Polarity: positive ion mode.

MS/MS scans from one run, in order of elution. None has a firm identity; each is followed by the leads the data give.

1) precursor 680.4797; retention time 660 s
95.0854, 28; 109.1010, 24; 119.0852, 22; 121.1009, 21; 147.1163, 20; 327.0772, 104 C18H16O4P+; 337.0240, 19; 383.1400, 287 C22H24O4P+; 439.2024, 514 C26H32O4P+; 495.2650, 999 C30H40O4P+; 551.3275, 502 C34H48O4P+; 583.2495, 31; 607.3902, 503 C38H56O4P+; 663.4529, 307 C42H64O4P+
ID: [M+NH4]+ of C42H63O4P; best candidate, uncertain: Tris(2,4-di-tert-butylphenyl)phosphate, CC(C)(C)c1ccc(OP(=O)(Oc2ccc(C(C)(C)C)cc2C(C)(C)C)Oc2ccc(C(C)(C)C)cc2C(C)(C)C)c(C(C)(C)C)c1. Class: Organic phosphoric acids and derivatives. Confidence 0.53.
Structure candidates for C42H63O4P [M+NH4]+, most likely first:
- Tris(2,4-di-tert-butylphenyl)phosphate, CC(C)(C)c1ccc(OP(=O)(Oc2ccc(C(C)(C)C)cc2C(C)(C)C)Oc2ccc(C(C)(C)C)cc2C(C)(C)C)c(C(C)(C)C)c1: 53%
- other: 47%

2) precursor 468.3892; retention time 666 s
83.0856, 34; 85.1012, 187 C6H13+; 89.0596, 999; 95.0856, 52 C7H11+; 97.1010, 53 C7H13+; 109.1010, 45 C8H13+; 111.1165, 38; 133.0857, 482; 177.1120, 170; 239.1484, 33; 257.2468, 77 C16H33O2+; 283.1744, 138 C12H27O7+; 301.2725, 35; 451.3622, 205 C24H51O7+
ID: C24H54NO7+; most likely C24H50O7 as [M+NH4]+. No structure assigned. Class: Organooxygen compounds. Confidence 0.80.
Structure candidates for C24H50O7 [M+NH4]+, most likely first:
- Hexaethylene glycol monododecyl ether, CCCCCCCCCCCCOCCOCCOCCOCCOCCOCCO: 38%
- CCCCCCCCCCC(C)OCCOCCOCCOCCOCCOCCO (in silico): 5%
- other: 57%

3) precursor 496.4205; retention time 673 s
81.0700, 116 C6H9+; 83.0856, 130 C6H11+; 85.1012, 416 C6H13+; 89.0596, 999; 93.0698, 120 C7H9+; 95.0856, 171 C7H11+; 97.1011, 142 C7H13+; 107.0855, 133 C8H11+; 109.1011, 164 C8H13+; 117.0908, 347 C6H13O2+; 121.1012, 119; 133.0858, 649; 177.1122, 178; 283.1743, 444 C12H27O7+
ID: [M+NH4]+ of C26H54O7; a weak lead is 3,6,9,12,15,18-Hexaoxadotriacontan-1-ol, CCCCCCCCCCCCCCOCCOCCOCCOCCOCCOCCO or something close to it. Class: Organooxygen compounds. Confidence 0.55.
Structure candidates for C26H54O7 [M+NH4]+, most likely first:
- 3,6,9,12,15,18-Hexaoxadotriacontan-1-ol, CCCCCCCCCCCCCCOCCOCCOCCOCCOCCOCCO: 55%
- other: 45%

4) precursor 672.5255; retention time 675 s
83.0855, 38; 85.1011, 164 C6H13+; 87.0440, 79 C4H7O2+; 89.0596, 999 C4H9O2+; 97.1010, 56 C7H13+; 111.1167, 35; 117.0909, 78 C6H13O2+; 131.0701, 26; 133.0857, 562; 177.1118, 180 C8H17O4+; 285.2778, 60 C18H37O2+; 329.3046, 33; 561.3963, 156; 655.4988, 44 C34H71O11+
ID: C34H74NO11+; most likely C34H70O11 as [M+NH4]+. No structure assigned. Class: Organooxygen compounds. Confidence 0.89.
Structure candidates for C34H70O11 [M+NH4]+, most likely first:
- CCCCCCCCCCCCCCOCCOCCOCCOCCOCCOCCOCCOCCOCCOCCO: 28%
- CCCCCCCCCCCCC(C)OCCOCCOCCOCCOCCOCCOCCOCCOCCOCCO (in silico): 5%
- other: 67%

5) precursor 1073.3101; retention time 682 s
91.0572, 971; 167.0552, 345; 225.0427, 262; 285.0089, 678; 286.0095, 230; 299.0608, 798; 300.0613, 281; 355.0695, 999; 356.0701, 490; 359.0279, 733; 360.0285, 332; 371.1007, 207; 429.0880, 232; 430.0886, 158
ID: Reads as siloxane background ion. Confidence 0.95.

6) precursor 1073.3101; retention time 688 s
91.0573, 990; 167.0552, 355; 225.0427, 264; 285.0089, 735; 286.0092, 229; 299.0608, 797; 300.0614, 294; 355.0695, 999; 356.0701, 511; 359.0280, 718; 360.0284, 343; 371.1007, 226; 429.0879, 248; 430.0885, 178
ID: Reads as siloxane background ion. Confidence 0.95.

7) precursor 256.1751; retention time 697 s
87.0442, 17; 89.0596, 999 C4H9O2+; 107.0702, 27; 130.0860, 18; 133.0858, 741; 151.0965, 69 C6H15O4+; 177.1119, 113 C8H17O4+; 195.1228, 56 C8H19O5+; 239.1486, 865 C10H23O6+
ID: [M+NH4]+ of C10H22O6; probably pentaethylene glycol, OCCOCCOCCOCCOCCO or a near isomer. Class: Organooxygen compounds. Confidence 0.75.
Structure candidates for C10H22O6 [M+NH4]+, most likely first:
- pentaethylene glycol, OCCOCCOCCOCCOCCO: 46%
- other: 54%

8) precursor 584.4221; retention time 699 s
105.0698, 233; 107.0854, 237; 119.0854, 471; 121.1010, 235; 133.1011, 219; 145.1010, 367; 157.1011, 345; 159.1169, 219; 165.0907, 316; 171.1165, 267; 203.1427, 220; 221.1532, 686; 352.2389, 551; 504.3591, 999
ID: By mass alone: 171.1165 C13H15+, 159.1169 C12H15+, 157.1011 C12H13+, 119.0854 C9H11+, 107.0854 C8H11+, 105.0698 C8H9+. Ranked ion formulas (unconfirmed): C36H59NO3P+ (100% of fragment height).

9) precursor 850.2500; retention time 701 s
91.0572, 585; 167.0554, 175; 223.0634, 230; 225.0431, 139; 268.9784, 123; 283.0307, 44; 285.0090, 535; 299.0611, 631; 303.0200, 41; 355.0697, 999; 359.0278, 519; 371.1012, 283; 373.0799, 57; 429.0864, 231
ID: Reads as siloxane background ion. Confidence 0.95.

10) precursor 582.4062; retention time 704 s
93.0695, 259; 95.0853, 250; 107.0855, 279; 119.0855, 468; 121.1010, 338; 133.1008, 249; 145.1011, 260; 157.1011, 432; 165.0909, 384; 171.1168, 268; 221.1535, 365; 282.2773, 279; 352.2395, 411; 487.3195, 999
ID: By mass alone: 171.1168 C13H15+, 157.1011 C12H13+, 119.0855 C9H11+, 107.0855 C8H11+, 95.0853 C7H11+, 93.0695 C7H9+. Ranked ion formulas (unconfirmed): C36H57NO3P+ (95% of fragment height).

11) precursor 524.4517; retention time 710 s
83.0855, 82 C6H11+; 85.1013, 218 C6H13+; 89.0597, 999; 95.0853, 41 C7H11+; 97.1011, 88 C7H13+; 107.0855, 25; 111.1170, 24; 133.0858, 540; 177.1120, 128; 195.1232, 26; 239.1479, 25; 283.1737, 163 C12H27O7+; 313.3091, 84; 507.4246, 201 C28H59O7+
ID: [M+NH4]+ of C28H58O7; a weak lead is CCCCCCCCCCCCCCCCOCCOCCOCCOCCOCCOCCO or something close to it. Class: Organooxygen compounds. Confidence 0.56.
Structure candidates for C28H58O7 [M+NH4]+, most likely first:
- CCCCCCCCCCCCCCCCOCCOCCOCCOCCOCCOCCO: 56%
- other: 44%

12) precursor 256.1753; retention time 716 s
87.0438, 12; 89.0596, 999 C4H9O2+; 107.0699, 24; 130.0861, 13; 133.0857, 715; 151.0966, 59 C6H15O4+; 177.1118, 101 C8H17O4+; 195.1226, 44 C8H19O5+; 239.1486, 806 C10H23O6+
ID: [M+NH4]+ of C10H22O6; probably pentaethylene glycol, OCCOCCOCCOCCOCCO or a near isomer. Class: Organooxygen compounds. Confidence 0.75.
Structure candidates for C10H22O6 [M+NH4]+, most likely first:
- pentaethylene glycol, OCCOCCOCCOCCOCCO: 46%
- other: 54%

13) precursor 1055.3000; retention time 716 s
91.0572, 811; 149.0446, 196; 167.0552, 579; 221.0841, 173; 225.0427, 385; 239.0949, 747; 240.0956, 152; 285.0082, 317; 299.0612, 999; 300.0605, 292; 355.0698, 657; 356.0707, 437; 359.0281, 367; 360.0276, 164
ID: Reads as siloxane background ion. Confidence 0.95.

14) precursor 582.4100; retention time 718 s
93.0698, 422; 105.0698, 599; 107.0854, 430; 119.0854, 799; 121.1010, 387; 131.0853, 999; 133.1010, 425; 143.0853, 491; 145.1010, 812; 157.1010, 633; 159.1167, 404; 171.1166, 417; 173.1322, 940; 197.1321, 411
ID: By mass alone: 173.1322 C13H17+, 171.1166 C13H15+, 159.1167 C12H15+, 157.1010 C12H13+, 143.0853 C11H11+, 131.0853 C10H11+, 119.0854 C9H11+, 107.0854 C8H11+, 105.0698 C8H9+, 93.0698 C7H9+. Ranked ion formulas (unconfirmed): C29H61NO8P+ (100% of fragment height).

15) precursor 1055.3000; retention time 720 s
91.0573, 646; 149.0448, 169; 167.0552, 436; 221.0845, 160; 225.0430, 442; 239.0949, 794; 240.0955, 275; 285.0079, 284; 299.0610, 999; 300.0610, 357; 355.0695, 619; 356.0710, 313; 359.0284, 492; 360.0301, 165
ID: Reads as siloxane background ion. Confidence 0.95.

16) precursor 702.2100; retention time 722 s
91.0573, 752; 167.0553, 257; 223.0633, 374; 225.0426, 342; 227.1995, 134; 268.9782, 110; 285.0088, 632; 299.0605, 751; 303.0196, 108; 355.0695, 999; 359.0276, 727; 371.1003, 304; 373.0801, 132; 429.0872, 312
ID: Reads as siloxane background ion. Confidence 0.95.

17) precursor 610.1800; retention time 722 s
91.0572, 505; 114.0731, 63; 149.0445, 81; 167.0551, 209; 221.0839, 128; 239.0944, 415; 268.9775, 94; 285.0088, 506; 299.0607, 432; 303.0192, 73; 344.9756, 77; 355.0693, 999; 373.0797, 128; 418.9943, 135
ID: Reads as siloxane background ion. Confidence 0.95.

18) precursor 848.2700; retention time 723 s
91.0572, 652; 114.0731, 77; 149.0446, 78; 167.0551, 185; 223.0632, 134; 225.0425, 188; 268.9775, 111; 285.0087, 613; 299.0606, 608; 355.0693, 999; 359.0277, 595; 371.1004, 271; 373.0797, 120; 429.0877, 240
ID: Reads as siloxane background ion. Confidence 0.95.

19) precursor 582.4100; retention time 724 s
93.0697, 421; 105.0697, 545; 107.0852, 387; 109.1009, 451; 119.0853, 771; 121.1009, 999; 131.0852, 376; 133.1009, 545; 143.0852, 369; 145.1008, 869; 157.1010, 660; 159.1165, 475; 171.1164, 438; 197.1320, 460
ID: Ranked ion formulas (unconfirmed): C31H56N3O7+ (100% of fragment height). Assuming C31H56N3O7+: peaks explained: 197.1320 C15H17+, 171.1164 C13H15+, 159.1165 C12H15+, 157.1010 C12H13+, 143.0852 C11H11+, 131.0852 C10H11+, 119.0853 C9H11+, 109.1009 C8H13+, 107.0852 C8H11+, 105.0697 C8H9+, 93.0697 C7H9+.

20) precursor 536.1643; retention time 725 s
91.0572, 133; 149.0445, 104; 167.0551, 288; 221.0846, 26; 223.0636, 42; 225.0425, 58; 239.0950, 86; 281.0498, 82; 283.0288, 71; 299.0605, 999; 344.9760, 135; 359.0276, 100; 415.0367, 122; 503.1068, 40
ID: Reads as siloxane background ion. Confidence 0.95.

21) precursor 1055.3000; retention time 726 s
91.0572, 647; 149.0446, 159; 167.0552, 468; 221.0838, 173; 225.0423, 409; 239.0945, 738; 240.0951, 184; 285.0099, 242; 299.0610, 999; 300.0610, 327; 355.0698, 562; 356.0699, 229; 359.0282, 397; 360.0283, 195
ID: Reads as siloxane background ion. Confidence 0.95.

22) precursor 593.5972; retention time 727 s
282.2787, 38; 309.3253, 309 C20H41N2+; 310.3091, 999 C20H40NO+; 327.3358, 210 C20H43N2O+; 338.3416, 26; 593.5974, 61 C38H77N2O2+ (precursor)
ID: [M+H]+ of C38H76N2O2; probably CCCCCCCCCCCCCCCCCC(=O)NCCNC(=O)CCCCCCCCCCCCCCCCC or a near isomer. Class: Fatty Acyls. Confidence 0.75.
Structure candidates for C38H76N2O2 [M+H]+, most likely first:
- CCCCCCCCCCCCCCCCCC(=O)NCCNC(=O)CCCCCCCCCCCCCCCCC: 75%
- other: 25%

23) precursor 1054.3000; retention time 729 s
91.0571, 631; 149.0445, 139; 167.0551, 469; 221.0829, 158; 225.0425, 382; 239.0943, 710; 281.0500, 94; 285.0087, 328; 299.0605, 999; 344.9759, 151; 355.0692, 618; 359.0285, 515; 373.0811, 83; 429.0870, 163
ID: Reads as siloxane background ion. Confidence 0.95.

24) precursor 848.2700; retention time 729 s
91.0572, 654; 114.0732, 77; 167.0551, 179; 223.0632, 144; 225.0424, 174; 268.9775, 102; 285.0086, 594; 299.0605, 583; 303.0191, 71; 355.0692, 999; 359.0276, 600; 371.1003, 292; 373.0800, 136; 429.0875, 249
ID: Reads as siloxane background ion. Confidence 0.95.

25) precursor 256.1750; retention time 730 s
87.0440, 18; 89.0596, 999 C4H9O2+; 107.0701, 23; 130.0860, 19; 133.0856, 671; 151.0961, 60 C6H15O4+; 177.1117, 114 C8H17O4+; 195.1223, 44 C8H19O5+; 239.1484, 710 C10H23O6+
ID: [M+NH4]+ of C10H22O6; probably pentaethylene glycol, OCCOCCOCCOCCOCCO or a near isomer. Class: Organooxygen compounds. Confidence 0.75.
Structure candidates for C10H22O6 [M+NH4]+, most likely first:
- pentaethylene glycol, OCCOCCOCCOCCOCCO: 46%
- other: 54%

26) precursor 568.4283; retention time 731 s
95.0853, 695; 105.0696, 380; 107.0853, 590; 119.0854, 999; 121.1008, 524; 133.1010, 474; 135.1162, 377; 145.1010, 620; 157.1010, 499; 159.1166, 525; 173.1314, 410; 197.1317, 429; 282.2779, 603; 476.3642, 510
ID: By mass alone: 173.1314 C13H17+, 159.1166 C12H15+, 157.1010 C12H13+, 135.1162 C10H15+, 119.0854 C9H11+, 107.0853 C8H11+, 105.0696 C8H9+, 95.0853 C7H11+.

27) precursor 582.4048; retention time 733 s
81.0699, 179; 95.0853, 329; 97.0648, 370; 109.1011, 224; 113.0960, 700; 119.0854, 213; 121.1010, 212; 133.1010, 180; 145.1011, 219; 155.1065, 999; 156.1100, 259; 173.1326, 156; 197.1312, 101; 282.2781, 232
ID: By mass alone: 173.1326 C13H17+, 155.1065 C9H15O2+, 119.0854 C9H11+, 113.0960 C7H13O+, 109.1011 C8H13+, 97.0648 C6H9O+, 95.0853 C7H11+, 81.0699 C6H9+.

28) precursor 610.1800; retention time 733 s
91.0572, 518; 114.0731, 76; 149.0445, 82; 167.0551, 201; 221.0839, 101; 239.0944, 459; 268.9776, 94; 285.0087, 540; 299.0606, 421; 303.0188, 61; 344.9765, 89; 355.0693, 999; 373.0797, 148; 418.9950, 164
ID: Reads as siloxane background ion. Confidence 0.95.

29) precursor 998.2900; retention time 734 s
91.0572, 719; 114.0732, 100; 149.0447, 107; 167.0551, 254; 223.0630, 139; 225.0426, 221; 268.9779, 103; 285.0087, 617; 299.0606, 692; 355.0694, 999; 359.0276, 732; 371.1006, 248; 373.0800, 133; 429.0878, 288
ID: Reads as siloxane background ion. Confidence 0.95.
